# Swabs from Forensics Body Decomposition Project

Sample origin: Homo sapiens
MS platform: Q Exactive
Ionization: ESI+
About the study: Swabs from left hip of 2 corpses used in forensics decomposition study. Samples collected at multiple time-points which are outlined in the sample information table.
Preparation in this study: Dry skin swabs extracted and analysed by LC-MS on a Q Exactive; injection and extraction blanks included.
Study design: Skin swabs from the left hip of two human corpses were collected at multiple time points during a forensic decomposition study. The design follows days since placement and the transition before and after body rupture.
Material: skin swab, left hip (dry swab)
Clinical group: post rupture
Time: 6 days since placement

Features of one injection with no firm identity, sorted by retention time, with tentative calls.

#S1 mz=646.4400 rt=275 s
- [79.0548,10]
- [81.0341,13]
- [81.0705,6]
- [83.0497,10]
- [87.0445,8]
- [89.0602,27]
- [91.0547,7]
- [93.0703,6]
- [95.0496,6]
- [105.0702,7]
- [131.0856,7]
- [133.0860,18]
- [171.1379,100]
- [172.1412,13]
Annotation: Fragments with one fitting formula: 89.0602 C4H9O2+, 87.0445 C4H7O2+, 81.0705 C6H9+, 79.0548 C6H7+. Formula: undetermined. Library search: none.

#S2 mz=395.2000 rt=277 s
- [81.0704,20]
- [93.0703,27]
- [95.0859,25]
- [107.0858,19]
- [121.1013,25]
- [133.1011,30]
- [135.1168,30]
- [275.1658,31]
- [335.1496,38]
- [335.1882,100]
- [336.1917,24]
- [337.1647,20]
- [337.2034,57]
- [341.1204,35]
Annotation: Fragments with one fitting formula: 81.0704 C6H9+. Formula: undetermined. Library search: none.

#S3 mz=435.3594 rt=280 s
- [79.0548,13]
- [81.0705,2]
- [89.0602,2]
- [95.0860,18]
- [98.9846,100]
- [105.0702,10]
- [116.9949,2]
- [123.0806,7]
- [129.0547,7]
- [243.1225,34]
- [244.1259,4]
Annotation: Tentatively Tris(2-ethylhexyl)phosphate, CCCCC(CC)COP(=O)(OCC(CC)CCCC)OCC(CC)CCCC or a related isomer (C24H51O4P, [M+H]+). Estimated probability 0.61.
Candidates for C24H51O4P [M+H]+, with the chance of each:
- Tris(2-ethylhexyl)phosphate, CCCCC(CC)COP(=O)(OCC(CC)CCCC)OCC(CC)CCCC (0.44)
- something else (0.56)
Annotated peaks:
- 79.0548 = C6H7+
- 95.0860 = C7H11+
- 98.9846 = H4O4P+
- 105.0702 = C8H9+
- 123.0806 = C8H11O+
